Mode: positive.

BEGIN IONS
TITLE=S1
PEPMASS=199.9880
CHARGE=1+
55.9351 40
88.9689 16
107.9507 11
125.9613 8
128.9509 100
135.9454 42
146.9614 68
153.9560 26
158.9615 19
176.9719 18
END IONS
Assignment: Reads as inorganic or metal-containing ion. Retention 527 s.

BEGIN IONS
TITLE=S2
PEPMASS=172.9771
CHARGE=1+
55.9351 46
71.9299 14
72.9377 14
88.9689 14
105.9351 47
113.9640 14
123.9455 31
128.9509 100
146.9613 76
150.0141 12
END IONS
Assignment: Reads as inorganic or metal-containing ion. Retention 531 s.

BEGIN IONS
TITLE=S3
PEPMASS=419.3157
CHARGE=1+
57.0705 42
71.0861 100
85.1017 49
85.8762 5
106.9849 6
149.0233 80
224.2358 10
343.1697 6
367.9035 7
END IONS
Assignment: Likely formula C26H42O4 ([M+H]+, ion C26H43O4+). Likely class: Benzene and substituted derivatives. Retention 533 s.
Ranked candidates for C26H42O4 [M+H]+: 0.30 Diisononyl phthalate, CC(C)CCCCCCOC(=O)c1ccccc1C(=O)OCCCCCCC(C)C; 0.05 Bis(3,5,5-trimethylhexyl) phthalate, CC(CCOC(=O)c1ccccc1C(=O)OCCC(C)CC(C)(C)C)CC(C)(C)C; 0.03 bis(2,4-dimethylheptyl) benzene-1,2-dicarboxylate, CCCC(C)CC(C)COC(=O)c1ccccc1C(=O)OCC(C)CC(C)CCC; 0.62 none of these
Peak assignments: 57.0705 C4H9+; 71.0861 C5H11+; 85.1017 C6H13+; 149.0233 C8H5O3+

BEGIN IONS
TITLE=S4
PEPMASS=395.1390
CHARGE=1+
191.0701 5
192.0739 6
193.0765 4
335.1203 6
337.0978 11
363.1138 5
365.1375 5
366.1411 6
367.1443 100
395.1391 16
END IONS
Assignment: Mass differences fit CO to 367.1443. Formula candidates: C25H19N2O3+ (68% of fragment height). Top candidate: [M+H]+ of C25H18N2O3. Under C25H19N2O3+: main product ions: 367.1443 C24H19N2O2+, 363.1138 C24H15N2O2+, 337.0978 C22H13N2O2+, 193.0765 C13H9N2+, 191.0701 C11H11O3+. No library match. Retention 549 s.

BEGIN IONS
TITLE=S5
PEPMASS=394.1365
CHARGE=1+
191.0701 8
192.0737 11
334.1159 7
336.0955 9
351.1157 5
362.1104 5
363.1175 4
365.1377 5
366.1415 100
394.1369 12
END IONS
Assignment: Ion formula C23H21O6+; adduct and structure open. What was isolated is the M+1 isotope of that ion. Retention 551 s.

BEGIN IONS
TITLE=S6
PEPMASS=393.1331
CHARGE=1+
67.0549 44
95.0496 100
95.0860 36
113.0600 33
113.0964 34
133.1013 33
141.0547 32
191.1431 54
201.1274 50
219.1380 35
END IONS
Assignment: Likely formula C23H22O7 ([M+H-H2O]+, ion C23H21O6+). Likely class: Isoflavonoids. This scan alone may not settle the call. Retention 551 s.
Ranked candidates for C23H22O7 [M+H-H2O]+: 0.14 Sarcolobine, COc1cc2c(cc1OC)C1(O)C(=O)c3ccc4c(c3OC1CO2)C1C(O4)C1(C)C; 0.10 [IIN-based: Match], C=C(C)C1Cc2c(ccc3c2OC2COc4cc(OC)c(OC)cc4C2(O)C3=O)O1; 0.76 none of these
Peak assignments: 67.0549 C5H7+; 95.0496 C6H7O+; 95.0860 C7H11+; 113.0600 C6H9O2+; 113.0964 C7H13O+; 133.1013 C10H13+; 141.0547 C7H9O3+

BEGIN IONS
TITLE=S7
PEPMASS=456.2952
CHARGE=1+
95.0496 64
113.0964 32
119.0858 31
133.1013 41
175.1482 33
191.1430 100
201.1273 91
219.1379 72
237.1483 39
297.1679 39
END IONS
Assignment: [M+NH4]+ of C24H38O7; a weak lead is C=CC1(C)CC(=O)C2(O)C(C)(O1)C(OC(=O)CCC)C(O)C1C(C)(C)CCC(O)C12C or something close to it. Likely class: Prenol lipids. Retention 552 s.
Peak assignments: 95.0496 C6H7O+; 113.0964 C7H13O+; 119.0858 C9H11+; 133.1013 C10H13+; 175.1482 C13H19+; 191.1430 C13H19O+; 201.1273 C14H17O+; 219.1379 C14H19O2+; 237.1483 C14H21O3+

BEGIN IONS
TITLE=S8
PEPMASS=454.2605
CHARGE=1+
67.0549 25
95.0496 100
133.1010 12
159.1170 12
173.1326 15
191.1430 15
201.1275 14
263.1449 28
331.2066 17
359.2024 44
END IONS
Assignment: Small ions: 173.1326 C13H17+, 159.1170 C12H15+, 133.1010 C10H13+, 95.0496 C6H7O+. No formula scored well. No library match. Retention 557 s.

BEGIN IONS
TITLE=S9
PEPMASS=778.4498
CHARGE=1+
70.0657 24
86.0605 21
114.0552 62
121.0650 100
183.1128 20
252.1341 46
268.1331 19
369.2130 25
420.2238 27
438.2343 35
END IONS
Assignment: Small ions: 121.0650 C8H9O+, 114.0552 C5H8NO2+, 86.0605 C4H8NO+. No formula scored well. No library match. Retention 560 s.

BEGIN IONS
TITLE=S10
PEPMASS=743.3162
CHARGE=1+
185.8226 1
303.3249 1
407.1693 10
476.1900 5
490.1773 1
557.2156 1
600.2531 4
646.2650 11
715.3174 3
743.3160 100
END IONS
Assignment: [M+K]+ of C37H48N6O8; a weak lead is Antibiotic A-54556B, CC=CC=CC=CC(=O)NC(Cc1ccccc1)C(=O)NC1COC(=O)C2CCCN2C(=O)C(C)NC(=O)C(C)N(C)C(=O)C2CCCN2C1=O or something close to it. Likely class: Peptidomimetics. This ion alone may not settle the call. Retention 560 s.
Peak assignments: 407.1693 C17H28KN4O5+; 476.1900 C20H31KN5O6+; 646.2650 C32H41KN5O7+ (C5H7NO lost); 743.3160 C37H48KN6O8+ (precursor)

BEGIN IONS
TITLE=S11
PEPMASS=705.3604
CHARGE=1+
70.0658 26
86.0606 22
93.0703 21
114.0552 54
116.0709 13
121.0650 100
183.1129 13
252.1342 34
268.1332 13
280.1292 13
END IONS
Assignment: [M+H]+ of C37H48N6O8; a weak lead is Antibiotic A-54556B, CC=CC=CC=CC(=O)NC(Cc1ccccc1)C(=O)NC1COC(=O)C2CCCN2C(=O)C(C)NC(=O)C(C)N(C)C(=O)C2CCCN2C1=O or something close to it. Retention 560 s.
Ranked candidates for C37H48N6O8 [M+H]+: 0.70 Antibiotic A-54556B, CC=CC=CC=CC(=O)NC(Cc1ccccc1)C(=O)NC1COC(=O)C2CCCN2C(=O)C(C)NC(=O)C(C)N(C)C(=O)C2CCCN2C1=O; 0.30 none of these
Peak assignments: 70.0658 C4H8N+; 86.0606 C4H8NO+; 93.0703 C7H9+; 114.0552 C5H8NO2+; 116.0709 C5H10NO2+; 121.0650 C8H9O+; 183.1129 C9H15N2O2+; 252.1342 C12H18N3O3+; 268.1332 C17H18NO2+; 280.1292 C13H18N3O4+

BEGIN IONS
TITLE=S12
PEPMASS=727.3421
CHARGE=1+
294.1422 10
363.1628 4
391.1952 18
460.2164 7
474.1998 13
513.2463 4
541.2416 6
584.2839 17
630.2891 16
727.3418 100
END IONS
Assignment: [M+Na]+ of C37H48N6O8; a weak lead is Antibiotic A-54556B, CC=CC=CC=CC(=O)NC(Cc1ccccc1)C(=O)NC1COC(=O)C2CCCN2C(=O)C(C)NC(=O)C(C)N(C)C(=O)C2CCCN2C1=O or something close to it. Likely class: Peptidomimetics. Retention 561 s.
Ranked candidates for C37H48N6O8 [M+Na]+: 0.62 Antibiotic A-54556B, CC=CC=CC=CC(=O)NC(Cc1ccccc1)C(=O)NC1COC(=O)C2CCCN2C(=O)C(C)NC(=O)C(C)N(C)C(=O)C2CCCN2C1=O; 0.38 none of these
Peak assignments: 294.1422 C12H21N3NaO4+; 363.1628 C12H23N6O7+; 460.2164 C20H31N5NaO6+; 584.2839 C31H39N5NaO5+ (C6H9NO3 lost); 630.2891 C32H41N5NaO7+ (C5H7NO lost); 727.3418 C37H48N6NaO8+ (precursor)

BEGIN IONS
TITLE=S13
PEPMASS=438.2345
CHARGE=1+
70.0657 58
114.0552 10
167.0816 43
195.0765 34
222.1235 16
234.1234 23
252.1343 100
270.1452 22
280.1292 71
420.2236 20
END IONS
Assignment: Likely formula C20H31N5O6 ([M+H]+, ion C20H32N5O6+). Retention 561 s.
Ranked candidates for C20H31N5O6 [M+H]+: 0.23 CC1NC(=O)C(C)N(C)C(=O)C2CCCN2C(=O)C(N)COC(=O)C2CCCN2C1=O; 0.77 none of these
Peak assignments: 70.0657 C4H8N+; 114.0552 C5H8NO2+; 167.0816 C8H11N2O2+; 195.0765 C9H11N2O3+; 222.1235 C11H16N3O2+; 234.1234 C12H16N3O2+; 252.1343 C12H18N3O3+ (C8H14N2O3 lost); 270.1452 C12H20N3O4+ (C8H12N2O2 lost); 280.1292 C13H18N3O4+ (C7H14N2O2 lost); 420.2236 C20H30N5O5+ (H2O lost)

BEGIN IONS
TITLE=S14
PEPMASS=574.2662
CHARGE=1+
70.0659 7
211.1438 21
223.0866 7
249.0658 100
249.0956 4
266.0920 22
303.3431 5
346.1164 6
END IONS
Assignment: Tentative composition C31H36N5O6+. Retention 564 s.
Peak assignments: 70.0659 C4H8N+; 211.1438 C11H19N2O2+; 223.0866 C14H11N2O+; 249.0658 C15H9N2O2+; 266.0920 C15H12N3O2+

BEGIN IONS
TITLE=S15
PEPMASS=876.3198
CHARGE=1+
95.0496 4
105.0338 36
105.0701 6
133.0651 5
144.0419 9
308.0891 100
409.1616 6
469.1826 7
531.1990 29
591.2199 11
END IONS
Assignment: [M+Na]+ of C47H51NO14; best candidate, uncertain: Paclitaxel, CC(=O)OC1C(=O)C2(C)C(O)CC3OCC3(OC(C)=O)C2C(OC(=O)c2ccccc2)C2(O)CC(OC(=O)C(O)C(NC(=O)c3ccccc3)c3ccccc3)C(C)=C1C2(C)C. Likely class: Prenol lipids. Retention 565 s.
Ranked candidates for C47H51NO14 [M+Na]+: 0.56 Paclitaxel, CC(=O)OC1C(=O)C2(C)C(O)CC3OCC3(OC(C)=O)C2C(OC(=O)c2ccccc2)C2(O)CC(OC(=O)C(O)C(NC(=O)c3ccccc3)c3ccccc3)C(C)=C1C2(C)C; 0.05 CC(=O)OC1C(=O)C2(C)C(O)CC3OCC3(OC(=O)c3ccccc3)C2C(OC(C)=O)C2(O)CC(OC(=O)C(O)C(NC(=O)c3ccccc3)c3ccccc3)C(C)=C1C2(C)C; 0.04 CC(=O)OC1C(=O)C2(C)C(O)CC(OC(C)=O)C3(CO3)C2C(OC(=O)c2ccccc2)C2(O)CC(OC(=O)C(O)C(NC(=O)c3ccccc3)c3ccccc3)C(C)=C1C2(C)C; 0.35 none of these
Peak assignments: 95.0496 C6H7O+; 105.0338 C7H5O+; 105.0701 C8H9+; 133.0651 C9H9O+; 144.0419 C7H7NNaO+; 308.0891 C16H15NNaO4+; 409.1616 C22H26NaO6+; 531.1990 C29H32NaO8+; 591.2199 C31H36NaO10+

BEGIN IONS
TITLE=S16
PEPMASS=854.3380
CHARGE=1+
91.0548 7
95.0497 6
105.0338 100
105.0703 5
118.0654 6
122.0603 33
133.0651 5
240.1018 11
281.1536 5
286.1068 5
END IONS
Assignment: [M+H]+ of C47H51NO14; best candidate, uncertain: Paclitaxel, CC(=O)OC1C(=O)C2(C)C(O)CC3OCC3(OC(C)=O)C2C(OC(=O)c2ccccc2)C2(O)CC(OC(=O)C(O)C(NC(=O)c3ccccc3)c3ccccc3)C(C)=C1C2(C)C. Likely class: Prenol lipids. Retention 566 s.
Ranked candidates for C47H51NO14 [M+H]+: 0.53 Paclitaxel, CC(=O)OC1C(=O)C2(C)C(O)CC3OCC3(OC(C)=O)C2C(OC(=O)c2ccccc2)C2(O)CC(OC(=O)C(O)C(NC(=O)c3ccccc3)c3ccccc3)C(C)=C1C2(C)C; 0.05 CC(=O)OC1C(=O)C2(C)C(O)CC3OCC3(OC(=O)c3ccccc3)C2C(OC(C)=O)C2(O)CC(OC(=O)C(O)C(NC(=O)c3ccccc3)c3ccccc3)C(C)=C1C2(C)C; 0.42 none of these
Peak assignments: 91.0548 C7H7+; 95.0497 C6H7O+; 105.0338 C7H5O+; 105.0703 C8H9+; 118.0654 C8H8N+; 122.0603 C7H8NO+; 133.0651 C9H9O+; 240.1018 C15H14NO2+; 281.1536 C19H21O2+; 286.1068 C16H16NO4+

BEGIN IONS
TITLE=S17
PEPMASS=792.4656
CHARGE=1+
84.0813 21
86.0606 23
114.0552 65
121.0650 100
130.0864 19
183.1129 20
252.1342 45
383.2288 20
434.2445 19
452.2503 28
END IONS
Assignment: Small ions: 130.0864 C6H12NO2+, 121.0650 C8H9O+, 114.0552 C5H8NO2+, 86.0606 C4H8NO+, 84.0813 C5H10N+. Often a marker: 84.0813 (lysine or pipecolate immonium); isomers are possible. No formula scored well. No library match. Retention 573 s.

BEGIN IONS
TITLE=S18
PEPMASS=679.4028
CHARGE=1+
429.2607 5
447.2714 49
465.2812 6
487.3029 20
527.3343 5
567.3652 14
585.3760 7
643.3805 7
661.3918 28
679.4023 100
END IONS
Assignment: [M+Na]+ of C35H60O11; a weak lead is Monensin B, COC(C(C)C(=O)O)C(C)C1OC2(CCC(C)(C3CCC(C)(C4OC(C5OC(O)(CO)C(C)CC5C)CC4C)O3)O2)CC(O)C1C or something close to it. Likely class: Fatty Acyls. Retention 580 s.
Ranked candidates for C35H60O11 [M+Na]+: 0.26 Monensin B, COC(C(C)C(=O)O)C(C)C1OC2(CCC(C)(C3CCC(C)(C4OC(C5OC(O)(CO)C(C)CC5C)CC4C)O3)O2)CC(O)C1C; 0.74 none of these
Peak assignments: 429.2607 C24H38NaO5+; 447.2714 C24H40NaO6+; 487.3029 C27H44NaO6+ (C8H16O5 lost); 527.3343 C30H48NaO6+ (C5H12O5 lost); 585.3760 C33H54NaO7+ (C2H6O4 lost); 661.3918 C35H58NaO10+ (H2O lost); 679.4023 C35H60NaO11+ (precursor)

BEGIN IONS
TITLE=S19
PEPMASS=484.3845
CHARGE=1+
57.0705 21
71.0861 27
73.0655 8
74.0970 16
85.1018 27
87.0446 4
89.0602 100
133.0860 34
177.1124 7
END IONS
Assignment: [M+NH4]+ of C24H50O8; a weak lead is CCCCCCCCCCOCCOCCOCCOCCOCCOCCOCCO or something close to it. Likely class: Organooxygen compounds. Retention 596 s.
Ranked candidates for C24H50O8 [M+NH4]+: 0.66 CCCCCCCCCCOCCOCCOCCOCCOCCOCCOCCO; 0.34 none of these
Peak assignments: 57.0705 C4H9+; 71.0861 C5H11+; 73.0655 C4H9O+; 85.1018 C6H13+; 89.0602 C4H9O2+; 133.0860 C6H13O3+; 177.1124 C8H17O4+

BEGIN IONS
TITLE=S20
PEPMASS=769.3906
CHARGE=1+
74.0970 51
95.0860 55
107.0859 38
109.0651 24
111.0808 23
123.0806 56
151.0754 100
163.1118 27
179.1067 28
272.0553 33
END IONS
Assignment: [M+H]+ of C41H56N2O12; a weak lead is CCCNCc1c2c(O)c3c(O)c(C)c4c(c3c1O)C(=O)C(C)(OC=CC(OC)C(C)C(OC(C)=O)C(C)C(O)C(C)C(O)C(C)C=CC=C(C)C(=O)N2)O4 or something close to it. Retention 599 s.
Ranked candidates for C41H56N2O12 [M+H]+: 0.29 CCN(CC)C(=O)COc1cc2c(O)c3c(O)c(C)c4c(c13)C(=O)C(C)(OC=CC(OC)C(C)C(O)C(C)C(O)C(C)C(O)C(C)C=CC=C(C)C(=O)N2)O4; 0.07 CCCNCc1c2c(O)c3c(O)c(C)c4c(c3c1O)C(=O)C(C)(OC=CC(OC)C(C)C(OC(C)=O)C(C)C(O)C(C)C(O)C(C)C=CC=C(C)C(=O)N2)O4; 0.64 none of these
Peak assignments: 74.0970 C4H12N+; 95.0860 C7H11+; 107.0859 C8H11+; 109.0651 C7H9O+; 111.0808 C7H11O+; 123.0806 C8H11O+; 151.0754 C9H11O2+; 163.1118 C11H15O+; 179.1067 C11H15O2+; 272.0553 C14H10NO5+

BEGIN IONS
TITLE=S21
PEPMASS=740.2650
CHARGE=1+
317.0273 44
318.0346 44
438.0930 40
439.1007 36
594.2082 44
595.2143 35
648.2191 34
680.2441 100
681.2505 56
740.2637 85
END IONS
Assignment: Mass differences fit C2H4O2 to 680.2441, C6H10O4 to 594.2082. No formula scored well. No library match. Retention 599 s.

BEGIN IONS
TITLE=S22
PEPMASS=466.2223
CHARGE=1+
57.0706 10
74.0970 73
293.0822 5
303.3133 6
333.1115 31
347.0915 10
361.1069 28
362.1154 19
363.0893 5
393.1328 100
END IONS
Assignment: Likely formula C27H31NO6 ([M+H]+, ion C27H32NO6+). Retention 605 s.
Peak assignments: 57.0706 C4H9+; 74.0970 C4H12N+; 362.1154 C22H18O5+•; 393.1328 C23H21O6+ (C4H11N lost)

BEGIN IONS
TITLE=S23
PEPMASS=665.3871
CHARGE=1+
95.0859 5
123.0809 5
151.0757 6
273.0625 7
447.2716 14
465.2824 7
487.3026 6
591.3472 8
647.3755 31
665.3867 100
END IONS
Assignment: [M+Na]+ of C34H58O11; a weak lead is 3-O-Demethylmonensin B, CC1CC(C)C(O)(CO)OC1C1CC(C)C(C2(C)CCC(C3(C)CCC4(CC(O)C(C)C(C(C)C(O)C(C)C(=O)O)O4)O3)O2)O1 or something close to it. Likely class: Fatty Acyls. Retention 607 s.
Ranked candidates for C34H58O11 [M+Na]+: 0.27 3-O-Demethylmonensin B, CC1CC(C)C(O)(CO)OC1C1CC(C)C(C2(C)CCC(C3(C)CCC4(CC(O)C(C)C(C(C)C(O)C(C)C(=O)O)O4)O3)O2)O1; 0.73 none of these
Peak assignments: 95.0859 C7H11+; 123.0809 C8H11O+; 151.0757 C9H11O2+; 447.2716 C24H40NaO6+; 465.2824 C24H42NaO7+; 487.3026 C27H44NaO6+ (C7H14O5 lost); 647.3755 C34H56NaO10+ (H2O lost); 665.3867 C34H58NaO11+ (precursor)

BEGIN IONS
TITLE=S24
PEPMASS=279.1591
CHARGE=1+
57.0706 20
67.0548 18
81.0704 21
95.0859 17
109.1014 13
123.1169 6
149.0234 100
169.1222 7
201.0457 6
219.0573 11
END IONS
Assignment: [M+H]+ of C16H22O4; a weak lead is Dibutyl phthalate, CCCCOC(=O)c1ccccc1C(=O)OCCCC or something close to it. Likely class: Benzene and substituted derivatives. Retention 616 s.
Ranked candidates for C16H22O4 [M+H]+: 0.65 Dibutyl phthalate, CCCCOC(=O)c1ccccc1C(=O)OCCCC; 0.06 Diisobutyl phthalate, CC(C)COC(=O)c1ccccc1C(=O)OCC(C)C; 0.29 none of these
Peak assignments: 57.0706 C4H9+; 67.0548 C5H7+; 81.0704 C6H9+ (C10H14O4 lost); 95.0859 C7H11+ (C9H12O4 lost); 109.1014 C8H13+ (C8H10O4 lost); 123.1169 C9H15+ (C7H8O4 lost); 149.0234 C8H5O3+ (C8H18O lost); 169.1222 C10H17O2+ (C6H6O2 lost)

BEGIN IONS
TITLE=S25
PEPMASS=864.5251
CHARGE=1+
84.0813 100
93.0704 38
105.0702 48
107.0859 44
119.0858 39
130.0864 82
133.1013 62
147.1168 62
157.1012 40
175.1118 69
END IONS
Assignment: Tentative composition C50H74NO11+. Retention 618 s.
Ranked candidates for C50H77NO13 [M+H-2H2O]+: 0.17 COC1CC(CC(C)C2CC(=O)C(C)C=C(C)C(O)C(OC)C(=O)C(C)CC(C)C=CC=CC=C(C)C(O)CC3CCC(C)C(O)(O3)C(=O)C(=O)N3CCCCC3C(=O)O2)CCC1O; 0.03 41-O-demethylrapamycin, COC1CC2CCC(C)C(O)(O2)C(=O)C(=O)N2CCCCC2C(=O)OC(C(C)CC2CCC(O)C(O)C2)CC(=O)C(C)C=C(C)C(O)C(OC)C(=O)C(C)CC(C)C=CC=CC=C1C; 0.80 none of these
Peak assignments: 84.0813 C5H10N+; 93.0704 C7H9+; 105.0702 C8H9+; 107.0859 C8H11+; 119.0858 C9H11+; 130.0864 C6H12NO2+; 133.1013 C10H13+; 147.1168 C11H15+; 157.1012 C12H13+; 175.1118 C12H15O+

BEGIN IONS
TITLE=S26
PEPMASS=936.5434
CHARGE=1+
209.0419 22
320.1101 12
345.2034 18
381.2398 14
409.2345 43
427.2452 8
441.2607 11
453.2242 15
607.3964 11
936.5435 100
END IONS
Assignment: Likely Rapamycin, COC1CC2CCC(C)C(O)(O2)C(=O)C(=O)N2CCCCC2C(=O)OC(C(C)CC2CCC(O)C(OC)C2)CC(=O)C(C)C=C(C)C(O)C(OC)C(=O)C(C)CC(C)C=CC=CC=C1C (C51H79NO13, [M+Na]+). Likely class: Peptidomimetics. Retention 618 s.
Ranked candidates for C51H79NO13 [M+Na]+: 0.71 Rapamycin, COC1CC2CCC(C)C(O)(O2)C(=O)C(=O)N2CCCCC2C(=O)OC(C(C)CC2CCC(O)C(OC)C2)CC(=O)C(C)C=C(C)C(O)C(OC)C(=O)C(C)CC(C)C=CC=CC=C1C; 0.04 COC1CC2CCC(C)C(OC)(O2)C(=O)C(=O)N2CCCCC2C(=O)OC(C(C)CC2CCC(O)C(OC)C2)CC(=O)C(C)C=C(C)C(O)C(OC)C(=O)C(C)CCC=CC=CC=C1C; 0.03 COC1CC2CCC(C)C(O)(O2)C(=O)C(=O)N2CCCCC2C(=O)OC(C(C)CC2CCC(O)C(CO)C2)CC(=O)C(C)=CC(C)C(O)C(OC)C(=O)C(C)CC(C)C=CC=CC=C1C; 0.22 none of these
Peak assignments: 209.0419 C8H10NaO5+; 320.1101 C14H19NNaO6+; 345.2034 C19H30NaO4+; 381.2398 C23H34NaO3+; 409.2345 C24H34NaO4+; 427.2452 C24H36NaO5+; 441.2607 C25H38NaO5+; 453.2242 C25H34NaO6+; 607.3964 C36H56NaO6+; 936.5435 C51H79NNaO13+ (precursor)

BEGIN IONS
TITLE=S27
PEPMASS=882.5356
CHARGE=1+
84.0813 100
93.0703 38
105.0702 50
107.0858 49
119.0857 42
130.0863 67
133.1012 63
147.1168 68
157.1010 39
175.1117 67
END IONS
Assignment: Tentative composition C50H76NO12+. Retention 619 s.
Ranked candidates: 0.18 COC1CC(CC(C)C2CC(=O)C(C)=CC(C)C(O)C(OC)C(=O)C(C)CC(C)C=CC=CC=C(C)C(O)CC3CCC(C)C(O)(O3)C(=O)C(=O)N3CCCCC3C(=O)O2)CCC1O as [M+H-H2O]+; 0.05 COC1CC(CC(C)C2CC(=O)C(C)C=C(C)C(O)C(OC)C(=O)C(C)CC(C)C=CC=CC=C(C)C=CC3CCC(C)C(O)(O3)C(=O)C(=O)N3CCCCC3C(=O)O2)CCC1O as [M+H]+; 0.03 41-O-demethylrapamycin, COC1CC2CCC(C)C(O)(O2)C(=O)C(=O)N2CCCCC2C(=O)OC(C(C)CC2CCC(O)C(O)C2)CC(=O)C(C)C=C(C)C(O)C(OC)C(=O)C(C)CC(C)C=CC=CC=C1C as [M+H-H2O]+; 0.74 none of these
Peak assignments: 84.0813 C5H10N+; 93.0703 C7H9+; 105.0702 C8H9+; 107.0858 C8H11+; 119.0857 C9H11+; 130.0863 C6H12NO2+; 133.1012 C10H13+; 147.1168 C11H15+; 157.1010 C12H13+; 175.1117 C12H15O+

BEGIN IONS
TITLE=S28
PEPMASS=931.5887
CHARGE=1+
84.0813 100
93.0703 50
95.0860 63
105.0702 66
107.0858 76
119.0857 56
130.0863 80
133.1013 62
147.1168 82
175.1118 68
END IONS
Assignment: Likely Rapamycin, COC1CC2CCC(C)C(O)(O2)C(=O)C(=O)N2CCCCC2C(=O)OC(C(C)CC2CCC(O)C(OC)C2)CC(=O)C(C)C=C(C)C(O)C(OC)C(=O)C(C)CC(C)C=CC=CC=C1C (C51H79NO13, [M+NH4]+). Retention 619 s.
Ranked candidates for C51H79NO13 [M+NH4]+: 0.78 Rapamycin, COC1CC2CCC(C)C(O)(O2)C(=O)C(=O)N2CCCCC2C(=O)OC(C(C)CC2CCC(O)C(OC)C2)CC(=O)C(C)C=C(C)C(O)C(OC)C(=O)C(C)CC(C)C=CC=CC=C1C; 0.04 Seco Rapamycin, COC(CC1CCC(C)C(O)(C(=O)C(=O)N2CCCCC2C(=O)O)O1)C(C)=CC=CC=CC(C)CC(C)C(=O)C(OC)C(O)C(C)=CC(C)C(=O)C=CC(C)CC1CCC(O)C(OC)C1; 0.18 none of these
Peak assignments: 84.0813 C5H10N+ tetrahydropyridinium (piperidine type); 93.0703 C7H9+; 95.0860 C7H11+; 105.0702 C8H9+; 107.0858 C8H11+; 119.0857 C9H11+; 130.0863 C6H12NO2+; 133.1013 C10H13+; 147.1168 C11H15+; 175.1118 C12H15O+

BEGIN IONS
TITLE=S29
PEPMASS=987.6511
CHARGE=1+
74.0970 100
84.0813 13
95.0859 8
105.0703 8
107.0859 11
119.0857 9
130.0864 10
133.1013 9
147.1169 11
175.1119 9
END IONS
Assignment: [M+NH4]+ of C55H87NO13; a weak lead is CCOC1CCC(CC(C)C2CC(=O)C(C)C=C(C)C(OCC)C(OC)C(=O)C(C)CC(C)C=CC=CC=C(C)C(OC)CC3CCC(C)C(O)(O3)C(=O)C(=O)N3CCCCC3C(=O)O2)CC1OC or something close to it. Retention 620 s.
Ranked candidates for C55H87NO13 [M+NH4]+: 0.06 CCCCOC1CCC(CC(C)C2CC(=O)C(C)C=C(C)C(O)C(OC)C(=O)C(C)CC(C)C=CC=CC=C(C)C(OC)CC3CCC(C)C(O)(O3)C(=O)C(=O)N3CCCCC3C(=O)O2)CC1OC; 0.06 CCOC1CCC(CC(C)C2CC(=O)C(C)C=C(C)C(OCC)C(OC)C(=O)C(C)CC(C)C=CC=CC=C(C)C(OC)CC3CCC(C)C(O)(O3)C(=O)C(=O)N3CCCCC3C(=O)O2)CC1OC; 0.05 C=C1C(C)CC(C)C=CC=CC=C(C)C(OC)CC2CCC(C)C(O)(O2)C(=O)C(=O)N2CCCCC2C(=O)OC(C(C)CC2CCC(OCCOC)C(OC)C2)CC(=O)C(C)C=C(C)C(O)C1OC; 0.04 CCCOC1CCC(CC(C)C2CC(=O)C(C)C=C(C)C(OC)C(OC)C(=O)C(C)CC(C)C=CC=CC=C(C)C(OC)CC3CCC(C)C(O)(O3)C(=O)C(=O)N3CCCCC3C(=O)O2)CC1OC; 0.79 none of these
Peak assignments: 74.0970 C4H12N+; 84.0813 C5H10N+; 95.0859 C7H11+; 105.0703 C8H9+; 107.0859 C8H11+; 119.0857 C9H11+; 130.0864 C6H12NO2+; 133.1013 C10H13+; 147.1169 C11H15+; 175.1119 C12H15O+

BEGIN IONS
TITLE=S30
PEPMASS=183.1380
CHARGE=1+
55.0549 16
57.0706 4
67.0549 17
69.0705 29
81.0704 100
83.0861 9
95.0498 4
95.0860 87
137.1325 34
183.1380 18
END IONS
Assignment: Likely formula C11H18O2 ([M+H]+, ion C11H19O2+). Retention 624 s.
Peak assignments: 55.0549 C4H7+ (C7H12O2 lost); 57.0706 C4H9+ (C7H10O2 lost); 67.0549 C5H7+ (C6H12O2 lost); 69.0705 C5H9+ (C6H10O2 lost); 81.0704 C6H9+ (C5H10O2 lost); 83.0861 C6H11+ (C5H8O2 lost); 95.0860 C7H11+ (C4H8O2 lost); 137.1325 C10H17+ (CH2O2 lost); 183.1380 C11H19O2+ (precursor)

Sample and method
Acquired on: Q Exactive HF
Preparation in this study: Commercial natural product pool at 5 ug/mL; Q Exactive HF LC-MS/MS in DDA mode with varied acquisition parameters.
Method: DDA, dynamic exclusion off
Dose: 5 ug/mL
Material: commercial natural products pool
Title: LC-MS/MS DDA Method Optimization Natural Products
Tags: Natural compounds, Parameters, DDA
